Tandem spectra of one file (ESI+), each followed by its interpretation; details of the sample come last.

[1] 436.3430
436.341 100 C26H46NO4+ precursor
419.307 2
391.284 51 C24H39O4+ loss of C2H7N
376.288 8
279.162 9
261.147 4
167.033 9 C8H7O4+
149.023 48 C8H5O3+
113.134 2
71.088 2
ID: Likely formula C26H42O4 ([M+NH4]+, ion C26H46NO4+). Class: Benzene and substituted derivatives. This scan alone may not settle the call. Retention 4.5 min.
Chance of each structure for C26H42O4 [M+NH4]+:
Diisononyl phthalate, CC(C)CCCCCCOC(=O)c1ccccc1C(=O)OCCCCCCC(C)C (30%)
Dinonyl phthalate, CCCCCCCCCOC(=O)c1ccccc1C(=O)OCCCCCCCCC (15%)
Octyl decyl phthalate, CCCCCCCCCCOC(=O)c1ccccc1C(=O)OCCCCCCCC (11%)
bis(3,5,5-trimethylhexyl) benzene-1,4-dicarboxylate, CC(CCOC(=O)c1ccc(C(=O)OCCC(C)CC(C)(C)C)cc1)CC(C)(C)C (4%)
bis(3,5,5-trimethylhexyl) benzene-1,3-dicarboxylate, CC(CCOC(=O)c1cccc(C(=O)OCCC(C)CC(C)(C)C)c1)CC(C)(C)C (4%)
none of these (36%)

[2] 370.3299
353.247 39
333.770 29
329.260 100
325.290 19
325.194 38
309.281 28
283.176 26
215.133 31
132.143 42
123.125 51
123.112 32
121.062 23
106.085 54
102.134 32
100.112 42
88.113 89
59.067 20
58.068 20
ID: Best ion formula, uncertain: C22H44NO3+. Retention 2.4 min.

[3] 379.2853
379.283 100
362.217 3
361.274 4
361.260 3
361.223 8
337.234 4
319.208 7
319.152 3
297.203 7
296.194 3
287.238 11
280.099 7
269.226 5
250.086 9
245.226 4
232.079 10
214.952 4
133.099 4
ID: Best ion formula, uncertain: C23H39O4+. This scan alone may not settle the call. Retention 2.2 min.

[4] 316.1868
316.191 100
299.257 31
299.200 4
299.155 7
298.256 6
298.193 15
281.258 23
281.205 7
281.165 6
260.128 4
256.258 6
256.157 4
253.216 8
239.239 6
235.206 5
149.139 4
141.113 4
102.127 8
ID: Fragments with one fitting formula: 149.139 C5H17N4O+, 102.127 C6H16N+. Retention 2.2 min.

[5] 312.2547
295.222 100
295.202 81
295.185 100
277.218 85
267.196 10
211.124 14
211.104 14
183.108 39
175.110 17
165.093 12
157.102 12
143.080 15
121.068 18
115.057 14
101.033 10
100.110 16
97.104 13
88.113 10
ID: Precursor loses H2O + NH3 to 277.218, C2H7N to 267.196. Fragments with one fitting formula: 88.113 C5H14N+. Retention 2.3 min.

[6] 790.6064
732.600 14 C43H84NNaO4P+ loss of C2H2O2
732.547 7
649.515 100
605.548 30
184.073 32
ID: Best ion formula, uncertain: C45H86NNaO6P+. Another ion of the same compound would help confirm this. Retention 6.6 min.

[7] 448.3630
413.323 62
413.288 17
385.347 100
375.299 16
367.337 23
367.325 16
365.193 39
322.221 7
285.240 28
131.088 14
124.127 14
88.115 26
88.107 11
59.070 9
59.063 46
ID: Best ion formula, uncertain: C24H50NO6+. Retention 2.4 min.

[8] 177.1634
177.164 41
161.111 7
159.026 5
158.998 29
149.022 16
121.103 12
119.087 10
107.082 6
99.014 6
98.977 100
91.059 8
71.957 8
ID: Best ion formula, uncertain: C13H21+. This spectrum alone may not be enough to confirm it. Some main peaks are unassigned, so the spectrum may be mixed. Retention 2.7 min.

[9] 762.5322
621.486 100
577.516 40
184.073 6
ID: Not annotated. Retention 5.7 min.

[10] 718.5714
718.570 100 C40H81NO7P+ precursor
577.517 64 C37H69O4+
184.073 22 C5H15NO4P+
ID: Tentatively the lipid PC O-32:1 (C40H80NO7P, [M+H]+). Retention 6.7 min.

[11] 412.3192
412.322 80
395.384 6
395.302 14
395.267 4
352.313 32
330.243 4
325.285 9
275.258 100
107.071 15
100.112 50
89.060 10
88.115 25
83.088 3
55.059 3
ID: Fragments with one fitting formula: 107.071 C4H11O3+, 100.112 C6H14N+, 89.060 C4H9O2+. Retention 3.0 min.

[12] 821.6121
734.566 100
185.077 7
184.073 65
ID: Best ion formula, uncertain: C47H86N2O7P+. Retention 6.6 min.

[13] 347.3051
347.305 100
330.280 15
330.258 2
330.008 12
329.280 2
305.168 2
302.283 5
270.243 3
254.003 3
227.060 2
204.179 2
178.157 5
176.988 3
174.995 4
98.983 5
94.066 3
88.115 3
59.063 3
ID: Best ion formula, uncertain: C22H39N2O+. Retention 2.4 min.

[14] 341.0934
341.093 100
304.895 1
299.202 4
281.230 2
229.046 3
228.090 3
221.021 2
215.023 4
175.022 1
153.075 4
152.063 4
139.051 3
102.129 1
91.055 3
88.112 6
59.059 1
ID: Fragments with one fitting formula: 91.055 C7H7+, 88.112 C5H14N+. Commonly read as 91.055 (benzyl or tropylium), though other structures fit. Retention 2.2 min.

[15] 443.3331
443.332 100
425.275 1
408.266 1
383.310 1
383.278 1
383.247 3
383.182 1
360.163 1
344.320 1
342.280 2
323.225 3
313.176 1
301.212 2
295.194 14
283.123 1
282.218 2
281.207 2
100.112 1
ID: The ion is C23H48NaO6+. Another ion of the same compound would help confirm this. Retention 2.2 min.

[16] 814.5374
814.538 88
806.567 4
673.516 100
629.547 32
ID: Best ion formula, uncertain: C47H77NO8P+. Retention 6.1 min.

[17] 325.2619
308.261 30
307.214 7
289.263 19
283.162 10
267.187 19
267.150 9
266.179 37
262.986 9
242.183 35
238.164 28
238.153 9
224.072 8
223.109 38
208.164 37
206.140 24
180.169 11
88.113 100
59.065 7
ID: Fragments with one fitting formula: 88.113 C5H14N+. Retention 2.6 min.

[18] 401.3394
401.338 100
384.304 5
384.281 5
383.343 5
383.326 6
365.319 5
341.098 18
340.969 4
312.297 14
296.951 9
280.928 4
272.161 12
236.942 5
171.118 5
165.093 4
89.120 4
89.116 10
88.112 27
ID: Best ion formula, uncertain: C27H45O2+. Retention 3.4 min.

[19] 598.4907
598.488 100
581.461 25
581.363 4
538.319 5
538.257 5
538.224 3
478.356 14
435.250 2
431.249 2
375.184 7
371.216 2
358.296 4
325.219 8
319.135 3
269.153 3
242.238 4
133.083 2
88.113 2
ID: Best ion formula, uncertain: C31H68NO9+. This scan alone may not settle the call. Retention 2.9 min.

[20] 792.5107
790.039 5
775.546 21
774.517 4
734.563 68
707.562 9
651.535 54 C43H71O4+
607.552 9
607.508 6
603.548 15 C43H71O+
603.521 54
602.519 16
601.513 8
408.246 5
398.269 6
385.272 100
354.269 7
310.277 21 C19H36NO2+
184.072 11
ID: Tentatively the lipid PS O-38:7 (C44H74NO9P, [M+H]+). Retention 5.4 min.

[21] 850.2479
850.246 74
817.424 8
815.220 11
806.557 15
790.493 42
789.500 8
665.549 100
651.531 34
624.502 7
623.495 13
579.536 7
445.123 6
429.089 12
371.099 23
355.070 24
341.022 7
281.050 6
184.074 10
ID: Likely siloxane background ion. This scan alone may not settle the call. Retention 6.2 min.

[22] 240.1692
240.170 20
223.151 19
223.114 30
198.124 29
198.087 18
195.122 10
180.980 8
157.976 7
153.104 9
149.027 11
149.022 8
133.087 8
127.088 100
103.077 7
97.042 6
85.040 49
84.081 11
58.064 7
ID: Precursor loses C3H6 to 198.124. Fragments with one fitting formula: 103.077 C5H11O2+, 85.040 C3H5N2O+, 84.081 C5H10N+, 58.064 C3H8N+. Retention 2.9 min.

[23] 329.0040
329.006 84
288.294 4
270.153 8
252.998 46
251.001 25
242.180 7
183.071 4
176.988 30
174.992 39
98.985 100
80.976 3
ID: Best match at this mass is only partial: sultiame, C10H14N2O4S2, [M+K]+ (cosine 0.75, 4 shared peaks). Retention 2.6 min.

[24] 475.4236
475.427 100 C30H55N2O2+ precursor
419.245 1
419.229 2
415.273 5
414.279 1
413.273 1
402.336 19 C26H44NO2+ loss of C4H11N
363.197 1
363.165 2
356.337 1
355.265 1
355.253 1
336.285 6
307.106 2
295.202 2
251.041 1
123.117 4 C9H15+
88.112 1
ID: Likely formula C30H54N2O2 ([M+H]+, ion C30H55N2O2+). Retention 4.2 min.
Chance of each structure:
CCN(CC)CCNC(=O)CCC(C)C1CCC2C3CCC4CC(O)CCC4(C)C3CCC12C as [M+H]+ (in silico) (14%)
CC[N+](C)(C)CCNC(=O)CCC(C)C1CCC2C3CCC4CC(O)CCC4(C)C3CCC12C as [M]+ (5%)
CCN(CC)CCNC(=O)CCC(C)C1CCC2C3C(O)CC4CCCCC4(C)C3CCC12C as [M+H]+ (in silico) (4%)
none of these (77%)

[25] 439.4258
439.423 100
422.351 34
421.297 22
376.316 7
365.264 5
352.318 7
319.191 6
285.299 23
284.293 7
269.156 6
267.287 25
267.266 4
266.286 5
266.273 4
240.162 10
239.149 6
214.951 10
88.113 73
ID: Fragments with one fitting formula: 88.113 C5H14N+. Retention 2.0 min.

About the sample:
Run type: pooled QC
Project: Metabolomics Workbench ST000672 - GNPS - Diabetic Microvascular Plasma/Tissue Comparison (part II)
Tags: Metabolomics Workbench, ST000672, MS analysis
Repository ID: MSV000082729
